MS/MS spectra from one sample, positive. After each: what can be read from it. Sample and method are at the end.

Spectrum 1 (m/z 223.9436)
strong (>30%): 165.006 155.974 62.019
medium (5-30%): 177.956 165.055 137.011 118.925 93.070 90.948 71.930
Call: Likely inorganic or metal-containing ion. (p = 0.80). Retention 2.9 min.

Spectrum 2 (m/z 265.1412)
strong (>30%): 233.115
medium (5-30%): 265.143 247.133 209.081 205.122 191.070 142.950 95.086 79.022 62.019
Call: Small ions: 95.086 C7H11+. Retention 2.9 min.

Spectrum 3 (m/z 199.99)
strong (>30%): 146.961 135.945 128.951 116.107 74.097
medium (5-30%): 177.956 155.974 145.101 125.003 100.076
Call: Reads as iron adduct ion (FeC4H13O3Cl+). (p = 0.94). Retention 2.9 min.

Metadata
Sample origin: Euphorbiaceae
Acquired on: Q-Exactive Plus
Preparation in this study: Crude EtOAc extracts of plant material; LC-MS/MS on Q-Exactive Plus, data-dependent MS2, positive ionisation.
Setting: New Caledonia
Extract: ethyl acetate
Material: plant crude extract
Method: Q-Exactive Plus, ddMS2, positive mode
Title: New Caledonian Euphorbiaceae part2
